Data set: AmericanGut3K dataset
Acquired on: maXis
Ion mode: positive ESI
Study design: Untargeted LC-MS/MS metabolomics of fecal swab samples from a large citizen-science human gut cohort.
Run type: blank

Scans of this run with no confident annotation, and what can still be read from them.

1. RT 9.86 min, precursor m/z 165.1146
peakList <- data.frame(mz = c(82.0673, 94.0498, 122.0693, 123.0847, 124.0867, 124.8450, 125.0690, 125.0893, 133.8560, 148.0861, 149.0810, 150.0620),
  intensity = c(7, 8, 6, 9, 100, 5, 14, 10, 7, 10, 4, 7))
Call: Tentative composition C8H13N4+. A better scan would help confirm this. (p = 0.82).
Fragment ions: 148.0861 C8H10N3+ (loss of NH3); 124.0867 C6H10N3+ (loss of C2H3N)

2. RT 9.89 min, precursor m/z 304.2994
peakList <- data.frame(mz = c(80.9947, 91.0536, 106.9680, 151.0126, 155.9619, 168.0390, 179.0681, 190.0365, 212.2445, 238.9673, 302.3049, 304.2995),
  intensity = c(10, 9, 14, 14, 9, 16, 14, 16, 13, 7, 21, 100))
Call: Tentative composition C21H38N+. A better scan would help confirm this. Some main peaks are unassigned, so the spectrum may be mixed.

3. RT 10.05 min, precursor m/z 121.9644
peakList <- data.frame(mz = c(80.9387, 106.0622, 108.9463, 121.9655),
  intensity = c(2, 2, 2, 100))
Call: Likely inorganic or metal-containing ion. A better scan would help confirm this. (p = 0.74)

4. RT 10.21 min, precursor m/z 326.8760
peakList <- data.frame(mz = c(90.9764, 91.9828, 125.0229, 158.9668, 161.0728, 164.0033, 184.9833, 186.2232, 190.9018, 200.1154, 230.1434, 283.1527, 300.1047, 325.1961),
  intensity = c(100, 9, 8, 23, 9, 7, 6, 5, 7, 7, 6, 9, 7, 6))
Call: Reads as salt cluster ion (C2H6O6Cl2Na4K+). (p = 0.97)

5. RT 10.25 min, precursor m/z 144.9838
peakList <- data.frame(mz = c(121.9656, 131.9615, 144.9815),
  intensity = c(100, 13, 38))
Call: Tentative composition C5H2N2NaS+. A better scan would help confirm this. Some main peaks are unassigned, so the spectrum may be mixed.

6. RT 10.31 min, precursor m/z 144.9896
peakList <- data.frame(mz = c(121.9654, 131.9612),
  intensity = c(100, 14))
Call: Likely inorganic or metal-containing ion. (p = 0.80)

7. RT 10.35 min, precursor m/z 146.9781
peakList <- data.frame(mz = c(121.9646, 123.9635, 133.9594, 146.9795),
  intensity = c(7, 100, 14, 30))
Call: Likely inorganic or metal-containing ion. (p = 0.80)

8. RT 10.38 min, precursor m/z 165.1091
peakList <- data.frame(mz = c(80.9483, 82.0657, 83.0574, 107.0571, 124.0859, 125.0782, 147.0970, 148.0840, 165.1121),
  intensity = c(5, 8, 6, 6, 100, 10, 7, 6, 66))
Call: No formula scored well. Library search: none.

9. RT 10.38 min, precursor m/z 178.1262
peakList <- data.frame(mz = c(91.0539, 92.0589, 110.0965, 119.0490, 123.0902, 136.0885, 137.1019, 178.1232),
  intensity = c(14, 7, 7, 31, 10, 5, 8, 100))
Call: No formula scored well. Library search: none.

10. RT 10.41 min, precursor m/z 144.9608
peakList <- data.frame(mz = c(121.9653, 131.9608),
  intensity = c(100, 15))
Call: Likely inorganic or metal-containing ion. (p = 0.80)

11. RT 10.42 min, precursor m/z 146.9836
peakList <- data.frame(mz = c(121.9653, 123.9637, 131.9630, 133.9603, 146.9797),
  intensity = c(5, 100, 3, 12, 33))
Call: Likely inorganic or metal-containing ion. (p = 0.80)

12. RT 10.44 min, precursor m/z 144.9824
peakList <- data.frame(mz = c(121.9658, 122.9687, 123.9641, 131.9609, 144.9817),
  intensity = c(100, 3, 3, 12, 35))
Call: Likely inorganic or metal-containing ion. (p = 0.80)

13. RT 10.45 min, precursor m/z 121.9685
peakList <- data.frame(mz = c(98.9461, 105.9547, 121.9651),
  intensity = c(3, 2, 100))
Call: Likely inorganic or metal-containing ion. A better scan would help confirm this. (p = 0.52)

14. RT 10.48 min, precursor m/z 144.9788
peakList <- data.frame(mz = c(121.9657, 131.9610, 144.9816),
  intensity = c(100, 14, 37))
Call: Likely inorganic or metal-containing ion. A better scan would help confirm this. (p = 0.71)

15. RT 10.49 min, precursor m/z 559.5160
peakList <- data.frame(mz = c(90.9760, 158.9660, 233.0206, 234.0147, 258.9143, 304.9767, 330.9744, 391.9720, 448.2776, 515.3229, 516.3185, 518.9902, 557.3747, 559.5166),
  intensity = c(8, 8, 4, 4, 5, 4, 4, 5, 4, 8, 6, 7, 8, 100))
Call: Tentative composition C34H68N2NaO2+. This ion alone may not settle the call.
